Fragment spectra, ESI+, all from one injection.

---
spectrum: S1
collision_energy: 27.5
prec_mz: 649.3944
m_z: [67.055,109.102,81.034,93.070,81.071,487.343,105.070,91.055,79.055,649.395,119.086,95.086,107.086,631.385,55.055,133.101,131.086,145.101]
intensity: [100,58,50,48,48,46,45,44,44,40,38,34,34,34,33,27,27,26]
Losses from the precursor: H2O to 631.385, C6H10O5 to 487.343. Small ions: 145.101 C11H13+, 133.101 C10H13+, 131.086 C10H11+, 119.086 C9H11+, 109.102 C8H13+, 107.086 C8H11+, 105.070 C8H9+, 95.086 C7H11+, 93.070 C7H9+, 91.055 C7H7+, 81.071 C6H9+, 81.034 C5H5O+. Formula: undetermined. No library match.

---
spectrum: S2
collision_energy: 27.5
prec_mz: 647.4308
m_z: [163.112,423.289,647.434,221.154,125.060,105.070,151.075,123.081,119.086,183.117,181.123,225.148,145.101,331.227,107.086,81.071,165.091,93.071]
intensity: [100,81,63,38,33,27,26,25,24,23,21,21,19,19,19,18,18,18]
Tentative formulas, best first: C41H59O6+ (score 0.85, explains 96%). Top candidate: [M+H]+ of C41H58O6. Assuming C41H59O6+: peaks explained: 423.289 C28H39O3+, 331.227 C21H31O3+, 225.148 C13H21O3+, 221.154 C14H21O2+, 183.117 C14H15+, 181.123 C11H17O2+, 165.091 C10H13O2+, 163.112 C11H15O+, 151.075 C9H11O2+, 145.101 C11H13+, 125.060 C7H9O2+, 123.081 C8H11O+, 119.086 C9H11+, 107.086 C8H11+, 105.070 C8H9+, 93.071 C7H9+, 81.071 C6H9+. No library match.

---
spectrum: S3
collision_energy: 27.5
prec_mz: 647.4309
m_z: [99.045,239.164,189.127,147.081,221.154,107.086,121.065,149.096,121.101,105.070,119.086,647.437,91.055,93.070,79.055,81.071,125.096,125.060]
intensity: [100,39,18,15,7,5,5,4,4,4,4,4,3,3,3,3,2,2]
Tentative formulas, best first: C41H59O6+ (score 0.79, explains 95%). Top candidate: [M+H]+ of C41H58O6. Assuming C41H59O6+: fragment formulas: 239.164 C14H23O3+, 221.154 C14H21O2+, 189.127 C13H17O+, 149.096 C10H13O+, 147.081 C10H11O+, 121.101 C9H13+, 121.065 C8H9O+, 107.086 C8H11+, 99.045 C5H7O2+. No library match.

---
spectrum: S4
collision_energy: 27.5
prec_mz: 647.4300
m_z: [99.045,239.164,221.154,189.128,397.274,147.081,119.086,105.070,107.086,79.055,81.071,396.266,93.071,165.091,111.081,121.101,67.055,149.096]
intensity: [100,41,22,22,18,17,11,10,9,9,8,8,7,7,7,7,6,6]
Tentative formulas, best first: C41H59O6+ (score 0.61, explains 97%). Top candidate: [M+H]+ of C41H58O6. Assuming C41H59O6+: peaks explained: 397.274 C26H37O3+, 239.164 C14H23O3+, 221.154 C14H21O2+, 189.128 C13H17O+, 165.091 C10H13O2+, 149.096 C10H13O+, 147.081 C10H11O+, 121.101 C9H13+, 119.086 C9H11+, 111.081 C7H11O+, 107.086 C8H11+, 105.070 C8H9+, 99.045 C5H7O2+, 93.071 C7H9+, 81.071 C6H9+, 79.055 C6H7+, 67.055 C5H7+. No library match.

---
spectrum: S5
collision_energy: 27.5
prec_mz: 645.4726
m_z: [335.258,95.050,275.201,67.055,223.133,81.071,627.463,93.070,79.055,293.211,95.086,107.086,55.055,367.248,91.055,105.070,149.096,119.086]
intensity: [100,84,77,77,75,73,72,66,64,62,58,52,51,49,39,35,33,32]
ion: ["C21H35O3+","C6H7O+","C18H27O2+","C5H7+","C13H19O3+","C6H9+","C39H63O6+ (loss of H2O)","C7H9+","C6H7+","C18H29O3+","C7H11+","C8H11+","C4H7+","C21H35O5+","C7H7+","C8H9+","C10H13O+","C9H11+"]
Best ion formula, uncertain: C39H65O7+.

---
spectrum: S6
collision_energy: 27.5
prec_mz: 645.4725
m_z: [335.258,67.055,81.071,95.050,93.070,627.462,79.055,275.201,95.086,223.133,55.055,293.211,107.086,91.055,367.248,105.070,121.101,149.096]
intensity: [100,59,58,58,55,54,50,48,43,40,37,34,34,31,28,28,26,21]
ion: ["C21H35O3+","C5H7+","C6H9+","C6H7O+","C7H9+","C39H63O6+ (loss of H2O)","C6H7+","C18H27O2+","C7H11+","C13H19O3+","C4H7+","C18H29O3+","C8H11+","C7H7+","C21H35O5+","C8H9+","C9H13+","C10H13O+"]
Best ion formula, uncertain: C39H65O7+.

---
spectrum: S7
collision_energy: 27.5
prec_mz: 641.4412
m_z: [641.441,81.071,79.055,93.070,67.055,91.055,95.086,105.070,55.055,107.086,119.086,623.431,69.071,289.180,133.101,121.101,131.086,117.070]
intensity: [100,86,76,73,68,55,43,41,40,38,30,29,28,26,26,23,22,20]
Losses from the precursor: H2O to 623.431. Tentative formulas, best first: C39H61O7+ (score 0.90, explains 84%). Top candidate: [M+H]+ of C39H60O7. Assuming C39H61O7+: main product ions: 623.431 C39H59O6+, 289.180 C18H25O3+, 133.101 C10H13+, 131.086 C10H11+, 121.101 C9H13+, 119.086 C9H11+, 117.070 C9H9+, 107.086 C8H11+, 105.070 C8H9+, 95.086 C7H11+, 93.070 C7H9+, 91.055 C7H7+, 81.071 C6H9+, 79.055 C6H7+, 69.071 C5H9+, 67.055 C5H7+, 55.055 C4H7+. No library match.

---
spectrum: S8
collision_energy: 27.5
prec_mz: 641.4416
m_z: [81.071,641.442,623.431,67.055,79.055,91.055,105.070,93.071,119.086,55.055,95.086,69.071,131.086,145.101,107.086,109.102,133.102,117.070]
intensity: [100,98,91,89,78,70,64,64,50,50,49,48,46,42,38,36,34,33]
Losses from the precursor: H2O to 623.431. Small ions: 145.101 C11H13+, 133.102 C10H13+, 131.086 C10H11+, 119.086 C9H11+, 117.070 C9H9+, 109.102 C8H13+, 107.086 C8H11+, 105.070 C8H9+, 95.086 C7H11+, 93.071 C7H9+, 91.055 C7H7+. Formula: undetermined. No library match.

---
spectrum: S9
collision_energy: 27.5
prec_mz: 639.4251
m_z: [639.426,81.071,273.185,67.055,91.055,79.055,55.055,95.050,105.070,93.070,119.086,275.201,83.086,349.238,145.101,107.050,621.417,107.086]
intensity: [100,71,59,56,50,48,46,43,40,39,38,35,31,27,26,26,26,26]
Losses from the precursor: H2O to 621.417. Small ions: 145.101 C11H13+, 119.086 C9H11+, 107.086 C8H11+, 107.050 C7H7O+, 105.070 C8H9+, 95.050 C6H7O+, 93.070 C7H9+, 91.055 C7H7+, 83.086 C6H11+, 81.071 C6H9+. Formula: undetermined. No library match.

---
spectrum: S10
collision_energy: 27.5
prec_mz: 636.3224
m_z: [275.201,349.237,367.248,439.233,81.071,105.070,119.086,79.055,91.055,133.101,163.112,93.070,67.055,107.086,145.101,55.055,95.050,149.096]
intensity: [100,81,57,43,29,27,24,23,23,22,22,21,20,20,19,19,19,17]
Tentative formulas, best first: C29H50NO14+ (score 0.74, explains 92%). Assuming C29H50NO14+: peaks explained: 439.233 C23H35O8+, 367.248 C21H35O5+, 349.237 C21H33O4+, 275.201 C18H27O2+, 163.112 C11H15O+, 149.096 C10H13O+, 145.101 C11H13+, 133.101 C10H13+, 119.086 C9H11+, 107.086 C8H11+, 105.070 C8H9+, 95.050 C6H7O+, 93.070 C7H9+, 91.055 C7H7+, 81.071 C6H9+, 79.055 C6H7+, 67.055 C5H7+, 55.055 C4H7+. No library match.

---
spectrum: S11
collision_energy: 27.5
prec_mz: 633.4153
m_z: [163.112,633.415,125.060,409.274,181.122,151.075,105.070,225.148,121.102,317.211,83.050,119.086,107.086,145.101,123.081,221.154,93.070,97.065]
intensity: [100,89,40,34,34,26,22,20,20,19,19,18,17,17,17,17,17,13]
ion: ["C11H15O+","precursor","C7H9O2+","C27H37O3+","C11H17O2+","C9H11O2+","C8H9+","C13H21O3+","C9H13+","C20H29O3+","C5H7O+","C9H11+","C8H11+","C11H13+","C8H11O+","C14H21O2+","C7H9+","C6H9O+"]
Best ion formula, uncertain: C40H57O6+.

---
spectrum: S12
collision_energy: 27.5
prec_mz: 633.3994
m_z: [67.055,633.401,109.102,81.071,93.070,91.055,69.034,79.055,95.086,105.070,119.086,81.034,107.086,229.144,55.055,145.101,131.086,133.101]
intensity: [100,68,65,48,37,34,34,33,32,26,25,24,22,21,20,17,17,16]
Small ions: 145.101 C11H13+, 133.101 C10H13+, 131.086 C10H11+, 119.086 C9H11+, 109.102 C8H13+, 107.086 C8H11+, 105.070 C8H9+, 95.086 C7H11+, 93.070 C7H9+, 91.055 C7H7+, 81.071 C6H9+, 81.034 C5H5O+. Formula: undetermined. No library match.

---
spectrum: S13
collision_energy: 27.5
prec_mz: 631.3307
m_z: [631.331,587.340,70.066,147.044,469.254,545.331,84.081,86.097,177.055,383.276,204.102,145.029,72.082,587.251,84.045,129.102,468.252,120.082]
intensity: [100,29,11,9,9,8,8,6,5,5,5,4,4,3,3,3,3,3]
Losses from the precursor: C3H2O3 to 545.331. Small ions: 129.102 C6H13N2O+, 120.082 C8H10N+, 86.097 C5H12N+, 84.081 C5H10N+. Formula: undetermined. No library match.

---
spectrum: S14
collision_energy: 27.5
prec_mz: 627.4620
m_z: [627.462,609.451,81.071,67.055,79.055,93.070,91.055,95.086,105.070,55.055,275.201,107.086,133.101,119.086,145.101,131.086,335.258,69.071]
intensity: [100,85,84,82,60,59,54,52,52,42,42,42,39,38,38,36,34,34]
ion: ["precursor",null,"C6H9+","C5H7+","C6H7+","C7H9+","C7H7+","C7H11+","C8H9+","C4H7+","C18H27O2+","C8H11+","C10H13+","C9H11+","C11H13+","C10H11+","C21H35O3+","C5H9+"]
Composition C39H63O6+; not identified further.

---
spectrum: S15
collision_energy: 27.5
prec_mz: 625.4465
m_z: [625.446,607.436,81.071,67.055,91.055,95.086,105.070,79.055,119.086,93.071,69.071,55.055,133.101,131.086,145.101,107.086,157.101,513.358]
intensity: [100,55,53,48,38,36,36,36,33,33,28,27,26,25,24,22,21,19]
ion: ["precursor","C39H59O5+ (loss of H2O)","C6H9+","C5H7+","C7H7+","C7H11+","C8H9+","C6H7+","C9H11+","C7H9+","C5H9+","C4H7+","C10H13+","C10H11+","C11H13+","C8H11+","C12H13+","C32H49O5+"]
Best ion formula, uncertain: C39H61O6+.

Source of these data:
Source given for the study: Begonia cucullata
MS platform: Q Exactive
Dataset: Reference metabolome of Begonia cucullata, several tissues, redundant spectra removed
